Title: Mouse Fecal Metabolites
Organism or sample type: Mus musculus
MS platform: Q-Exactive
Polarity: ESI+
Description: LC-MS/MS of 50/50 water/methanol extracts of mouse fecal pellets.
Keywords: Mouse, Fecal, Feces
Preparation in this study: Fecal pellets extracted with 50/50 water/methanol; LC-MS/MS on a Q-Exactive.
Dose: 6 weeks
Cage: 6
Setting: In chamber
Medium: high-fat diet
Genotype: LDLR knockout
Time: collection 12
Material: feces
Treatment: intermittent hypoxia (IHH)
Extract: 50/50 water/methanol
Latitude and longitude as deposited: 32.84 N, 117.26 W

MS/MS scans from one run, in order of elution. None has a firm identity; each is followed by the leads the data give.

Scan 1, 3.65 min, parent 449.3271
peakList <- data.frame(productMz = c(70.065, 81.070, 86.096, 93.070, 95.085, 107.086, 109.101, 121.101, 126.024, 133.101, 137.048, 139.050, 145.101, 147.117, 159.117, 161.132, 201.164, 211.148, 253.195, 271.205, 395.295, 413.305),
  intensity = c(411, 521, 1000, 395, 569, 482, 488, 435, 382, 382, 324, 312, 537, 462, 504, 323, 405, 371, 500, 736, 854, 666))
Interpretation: Mass differences fit 2 H2O to 413.305, 3 H2O to 395.295. Fragments with one fitting formula: 161.132 C12H17+, 159.117 C12H15+, 147.117 C11H15+, 145.101 C11H13+, 133.101 C10H13+, 121.101 C9H13+, 109.101 C8H13+, 107.086 C8H11+, 95.085 C7H11+, 93.070 C7H9+, 86.096 C5H12N+, 81.070 C6H9+, 70.065 C4H8N+. Possible markers: 86.096 (leucine or isoleucine immonium), 70.065 (proline immonium).

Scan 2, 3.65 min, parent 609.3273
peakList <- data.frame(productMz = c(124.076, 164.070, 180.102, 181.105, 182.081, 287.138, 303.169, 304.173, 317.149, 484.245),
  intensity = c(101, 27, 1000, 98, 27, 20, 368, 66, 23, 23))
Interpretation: Best ion formula, uncertain: C33H45N4O7+. Class: Tetrapyrroles and derivatives.
Peak assignments: m/z 124.076 C7H10NO+ | m/z 180.102 C10H14NO2+ | m/z 303.169 C17H23N2O3+

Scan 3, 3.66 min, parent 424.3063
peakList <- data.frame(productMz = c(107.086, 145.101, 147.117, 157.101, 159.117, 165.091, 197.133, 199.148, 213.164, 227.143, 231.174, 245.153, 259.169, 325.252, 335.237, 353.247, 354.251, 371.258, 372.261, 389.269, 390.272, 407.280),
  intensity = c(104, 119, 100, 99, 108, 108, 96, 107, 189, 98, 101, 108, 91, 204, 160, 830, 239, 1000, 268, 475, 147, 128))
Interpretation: Likely 3-alpha-7-beta-12-keto, CC(CCC(=O)O)C1CCC2C3C(O)CC4CC(O)CCC4(C)C3CC(=O)C12C or a close isomer (C24H38O5, [M+NH4]+). Class: Steroids and steroid derivatives.
Possible structures for C24H38O5 [M+NH4]+ (probability): 3-alpha-7-beta-12-keto, CC(CCC(=O)O)C1CCC2C3C(O)CC4CC(O)CCC4(C)C3CC(=O)C12C: 0.47 | CC(CCC(=O)O)C1CCC2C3C(=O)C(O)C4CC(O)CCC4(C)C3CCC12C: 0.05 | 3alpha,12beta-Dihydroxy-11-oxo-5beta-cholan-24-oic Acid, CC(CCC(=O)O)C1CCC2C3CCC4CC(O)CCC4(C)C3C(=O)C(O)C12C: 0.04 | CC(CCC(=O)O)C1CCC2C3OC(=O)CC4CC(O)CCC4(C)C3CCC12C: 0.03 | CC(CCC(=O)O)C1CC(=O)C2C3CCC4CC(O)CCC4(C)C3CC(O)C12C: 0.03 | none of these: 0.38
Peak assignments: m/z 107.086 C8H11+ | m/z 145.101 C11H13+ | m/z 147.117 C11H15+ | m/z 157.101 C12H13+ | m/z 159.117 C12H15+ | m/z 165.091 C10H13O2+ | m/z 197.133 C15H17+ | m/z 199.148 C15H19+ | m/z 213.164 C16H21+ | m/z 227.143 C16H19O+ loss of C8H23NO4 | m/z 231.174 C16H23O+ loss of C8H19NO4 | m/z 325.252 C23H33O+ loss of CH9NO4 | m/z 335.237 C24H31O+ loss of H11NO4 | m/z 353.247 C24H33O2+ loss of H9NO3 | m/z 371.258 C24H35O3+ loss of 2 H2O + NH3 | m/z 389.269 C24H37O4+ loss of H2O + NH3 | m/z 407.280 C24H39O5+ loss of NH3

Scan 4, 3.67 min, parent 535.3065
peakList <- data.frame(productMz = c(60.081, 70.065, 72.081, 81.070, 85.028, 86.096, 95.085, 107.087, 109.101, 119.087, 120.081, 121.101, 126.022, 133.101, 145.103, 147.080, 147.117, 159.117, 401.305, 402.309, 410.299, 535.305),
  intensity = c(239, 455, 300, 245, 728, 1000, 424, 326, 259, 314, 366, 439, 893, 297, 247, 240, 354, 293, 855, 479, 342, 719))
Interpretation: Best ion formula, uncertain: C25H47N2O8S+. A better scan would help confirm this.
Possible structures for C25H46N2O8S [M+H]+ (probability): C[N+](C)(C)CC(CC(=O)[O-])OC(=O)CCCCCCCC=CCCCCCC(=O)NCCS(=O)(=O)O (in silico): 0.12 | none of these: 0.88
Peak assignments: m/z 60.081 C3H10N+ | m/z 70.065 C4H8N+ | m/z 72.081 C4H10N+ | m/z 81.070 C6H9+ | m/z 85.028 C4H5O2+ | m/z 86.096 C5H12N+ | m/z 95.085 C7H11+ | m/z 109.101 C8H13+ | m/z 120.081 C8H10N+ | m/z 121.101 C9H13+ | m/z 126.022 C2H8NO3S+ | m/z 133.101 C10H13+ | m/z 147.080 C10H11O+ | m/z 147.117 C11H15+ | m/z 159.117 C12H15+ | m/z 535.305 C25H47N2O8S+ (precursor)

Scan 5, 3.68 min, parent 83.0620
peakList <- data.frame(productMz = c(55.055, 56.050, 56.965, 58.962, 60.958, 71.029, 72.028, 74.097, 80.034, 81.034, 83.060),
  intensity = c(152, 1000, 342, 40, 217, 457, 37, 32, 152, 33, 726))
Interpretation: Ion C4H7N2+, likely [M+H]+ of C4H6N2; structure open.

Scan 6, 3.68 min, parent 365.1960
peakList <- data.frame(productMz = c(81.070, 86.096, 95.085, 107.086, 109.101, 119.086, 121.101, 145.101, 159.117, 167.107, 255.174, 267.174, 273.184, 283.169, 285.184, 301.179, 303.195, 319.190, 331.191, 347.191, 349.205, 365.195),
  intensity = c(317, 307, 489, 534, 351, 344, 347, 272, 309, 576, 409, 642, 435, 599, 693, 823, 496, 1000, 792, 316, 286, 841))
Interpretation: Mass differences fit CH2O2 to 319.190, CH2O2 + H2O to 301.179. Fragments with one fitting formula: 159.117 C12H15+, 145.101 C11H13+, 121.101 C9H13+, 119.086 C9H11+, 109.101 C8H13+, 107.086 C8H11+, 95.085 C7H11+, 86.096 C5H12N+, 81.070 C6H9+. Possible markers: 86.096 (leucine or isoleucine immonium). Ranked ion formulas (unconfirmed): C21H25N4O2+, score 0.21.

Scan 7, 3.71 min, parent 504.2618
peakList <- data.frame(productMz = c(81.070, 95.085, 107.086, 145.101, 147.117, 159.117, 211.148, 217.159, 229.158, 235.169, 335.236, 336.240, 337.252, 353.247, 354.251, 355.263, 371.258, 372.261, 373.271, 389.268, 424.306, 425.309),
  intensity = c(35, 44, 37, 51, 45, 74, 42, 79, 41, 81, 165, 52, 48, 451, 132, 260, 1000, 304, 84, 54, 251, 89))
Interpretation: The ion is C24H42NO8S+. A better scan would help confirm this.

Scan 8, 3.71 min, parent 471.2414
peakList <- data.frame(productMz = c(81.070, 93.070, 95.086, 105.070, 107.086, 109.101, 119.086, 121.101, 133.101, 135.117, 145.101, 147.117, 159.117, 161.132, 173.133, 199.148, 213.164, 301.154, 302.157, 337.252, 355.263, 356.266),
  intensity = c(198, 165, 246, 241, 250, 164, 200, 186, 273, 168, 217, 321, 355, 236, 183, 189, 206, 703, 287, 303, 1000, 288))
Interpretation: Best ion formula, uncertain: C24H39O7S+. Class: Steroids and steroid derivatives.
Peak assignments: m/z 81.070 C6H9+ | m/z 93.070 C7H9+ | m/z 95.086 C7H11+ | m/z 105.070 C8H9+ | m/z 107.086 C8H11+ | m/z 109.101 C8H13+ | m/z 119.086 C9H11+ | m/z 121.101 C9H13+ | m/z 133.101 C10H13+ | m/z 135.117 C10H15+ | m/z 145.101 C11H13+ | m/z 147.117 C11H15+ | m/z 159.117 C12H15+ | m/z 161.132 C12H17+ | m/z 173.133 C13H17+ | m/z 199.148 C15H19+ | m/z 213.164 C16H21+

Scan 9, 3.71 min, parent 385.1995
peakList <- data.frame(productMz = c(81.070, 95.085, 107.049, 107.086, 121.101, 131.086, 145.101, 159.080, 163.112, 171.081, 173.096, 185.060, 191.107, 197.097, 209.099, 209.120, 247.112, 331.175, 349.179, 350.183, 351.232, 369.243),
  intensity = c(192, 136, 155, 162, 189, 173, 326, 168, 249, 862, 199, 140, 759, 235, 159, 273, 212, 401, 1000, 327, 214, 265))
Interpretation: Best ion formula, uncertain: C23H29O5+.
Peak assignments: m/z 81.070 C6H9+ | m/z 95.085 C7H11+ | m/z 107.049 C7H7O+ | m/z 107.086 C8H11+ | m/z 121.101 C9H13+ | m/z 131.086 C10H11+ | m/z 145.101 C11H13+ | m/z 159.080 C11H11O+ | m/z 163.112 C11H15O+ | m/z 171.081 C12H11O+ | m/z 173.096 C12H13O+ | m/z 185.060 C12H9O2+ | m/z 191.107 C12H15O2+ loss of C11H14O3 | m/z 197.097 C14H13O+ loss of C9H16O4 | m/z 349.179 C23H25O3+ loss of 2 H2O

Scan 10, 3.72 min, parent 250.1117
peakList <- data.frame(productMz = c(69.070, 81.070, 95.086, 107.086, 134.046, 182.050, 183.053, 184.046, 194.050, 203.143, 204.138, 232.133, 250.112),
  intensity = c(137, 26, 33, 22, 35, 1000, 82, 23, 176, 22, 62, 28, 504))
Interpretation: [M+H]+ of C11H15N5S; best candidate, uncertain: N-(3-methylbut-2-enyl)-2-methylsulfanyl-7H-purin-6-amine, CSc1nc(NCC=C(C)C)c2[nH]cnc2n1. Class: Imidazopyrimidines.
Possible structures for C11H15N5S [M+H]+ (probability): N-(3-methylbut-2-enyl)-2-methylsulfanyl-7H-purin-6-amine, CSc1nc(NCC=C(C)C)c2[nH]cnc2n1: 0.67 | none of these: 0.33
Peak assignments: m/z 69.070 C5H9+ loss of C6H7N5S | m/z 182.050 C6H8N5S+ loss of C5H8 | m/z 194.050 C7H8N5S+ loss of C4H8 | m/z 250.112 C11H16N5S+ (precursor)

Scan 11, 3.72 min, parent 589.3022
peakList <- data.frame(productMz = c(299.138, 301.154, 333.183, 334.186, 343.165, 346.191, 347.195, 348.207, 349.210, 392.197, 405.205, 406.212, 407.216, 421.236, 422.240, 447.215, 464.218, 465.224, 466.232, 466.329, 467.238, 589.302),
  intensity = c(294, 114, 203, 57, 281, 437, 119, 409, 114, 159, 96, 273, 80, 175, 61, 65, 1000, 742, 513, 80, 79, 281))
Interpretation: Ion C33H41N4O6+, likely [M+H]+ of C33H40N4O6; structure open. Class: Tetrapyrroles and derivatives.
Possible structures for C33H40N4O6 [M+H]+ (probability): CC=C1C(=CC2=NC(=Cc3[nH]c(CC4NC(=O)C(CC)=C4C)c(C)c3CCC(=O)O)C(CCC(=O)O)=C2C)NC(=O)C1C (in silico): 0.13 | none of these: 0.87
Peak assignments: m/z 299.138 C17H19N2O3+ | m/z 301.154 C17H21N2O3+ | m/z 343.165 C19H23N2O4+ | m/z 346.191 C22H24N3O+ | m/z 348.207 C22H26N3O+ | m/z 392.197 C23H26N3O3+ loss of C10H15NO3 | m/z 406.212 C24H28N3O3+ loss of C9H13NO3 | m/z 447.215 C28H31O5+ loss of C5H10N4O | m/z 464.218 C26H30N3O5+ loss of C7H11NO | m/z 465.224 C28H33O6+ loss of C5H8N4 | m/z 466.232 C26H32N3O5+ loss of C7H9NO | m/z 589.302 C33H41N4O6+ (precursor)

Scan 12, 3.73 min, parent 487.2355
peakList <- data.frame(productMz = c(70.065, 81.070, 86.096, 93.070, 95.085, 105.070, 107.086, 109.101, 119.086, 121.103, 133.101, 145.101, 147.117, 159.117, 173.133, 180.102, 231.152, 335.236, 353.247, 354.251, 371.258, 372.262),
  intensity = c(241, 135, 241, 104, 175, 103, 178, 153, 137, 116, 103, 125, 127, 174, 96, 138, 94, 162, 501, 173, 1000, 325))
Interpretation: Fragments with one fitting formula: 173.133 C13H17+, 159.117 C12H15+, 147.117 C11H15+, 145.101 C11H13+, 133.101 C10H13+, 119.086 C9H11+, 109.101 C8H13+, 107.086 C8H11+, 105.070 C8H9+, 95.085 C7H11+, 93.070 C7H9+, 86.096 C5H12N+, 81.070 C6H9+, 70.065 C4H8N+. Possible markers: 86.096 (leucine or isoleucine immonium), 70.065 (proline immonium).

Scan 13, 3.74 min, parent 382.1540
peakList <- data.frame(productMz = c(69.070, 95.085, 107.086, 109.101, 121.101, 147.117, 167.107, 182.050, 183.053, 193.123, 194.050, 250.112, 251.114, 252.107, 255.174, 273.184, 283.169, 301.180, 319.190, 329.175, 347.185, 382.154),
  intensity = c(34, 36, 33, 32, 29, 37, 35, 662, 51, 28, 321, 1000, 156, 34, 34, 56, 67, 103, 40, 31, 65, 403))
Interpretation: [M+H]+ of C16H23N5O4S, probably CSc1nc(NCC=C(C)C)c2ncn(C3OC(CO)C(O)C3O)c2n1. Class: Purine nucleosides.
Possible structures for C16H23N5O4S [M+H]+ (probability): CSc1nc(NCC=C(C)C)c2ncn(C3OC(CO)C(O)C3O)c2n1: 0.72 | none of these: 0.28
Peak assignments: m/z 182.050 C6H8N5S+ | m/z 194.050 C7H8N5S+ loss of C9H16O4 | m/z 250.112 C11H16N5S+ (piece *n1cnc2c(NCC=C(C)C)nc(SC)nc21) | m/z 382.154 C16H24N5O4S+ (precursor)

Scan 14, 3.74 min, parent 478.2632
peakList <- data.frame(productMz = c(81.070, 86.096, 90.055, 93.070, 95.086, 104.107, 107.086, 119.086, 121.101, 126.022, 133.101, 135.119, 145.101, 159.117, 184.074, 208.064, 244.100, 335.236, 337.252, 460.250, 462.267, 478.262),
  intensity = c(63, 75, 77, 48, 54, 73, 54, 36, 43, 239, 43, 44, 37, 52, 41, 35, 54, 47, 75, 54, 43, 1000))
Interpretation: The ion is C26H40NO5S+. Class: Steroids and steroid derivatives. A better scan would help confirm this.
Peak assignments: m/z 81.070 C6H9+ | m/z 86.096 C5H12N+ | m/z 90.055 C3H8NO2+ | m/z 93.070 C7H9+ | m/z 95.086 C7H11+ | m/z 104.107 C5H14NO+ | m/z 107.086 C8H11+ | m/z 119.086 C9H11+ | m/z 121.101 C9H13+ | m/z 126.022 C2H8NO3S+ | m/z 133.101 C10H13+ | m/z 145.101 C11H13+ | m/z 159.117 C12H15+ | m/z 184.074 C9H12O4+• | m/z 208.064 C7H14NO4S+ | m/z 244.100 C11H18NO3S+ | m/z 335.236 C24H31O+ loss of C2H9NO4S | m/z 337.252 C24H33O+ loss of C2H7NO4S | m/z 460.250 C26H38NO4S+ loss of H2O | m/z 478.262 C26H40NO5S+ (precursor)

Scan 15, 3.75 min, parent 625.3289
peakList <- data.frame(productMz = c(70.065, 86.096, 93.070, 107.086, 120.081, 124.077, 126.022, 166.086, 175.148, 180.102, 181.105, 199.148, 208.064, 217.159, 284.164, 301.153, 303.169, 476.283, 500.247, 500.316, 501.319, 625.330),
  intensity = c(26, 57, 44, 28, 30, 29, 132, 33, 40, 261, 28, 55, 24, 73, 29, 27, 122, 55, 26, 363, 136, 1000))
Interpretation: Fragments with one fitting formula: 120.081 C8H10N+, 107.086 C8H11+, 93.070 C7H9+, 86.096 C5H12N+, 70.065 C4H8N+. Possible markers: 86.096 (leucine or isoleucine immonium).
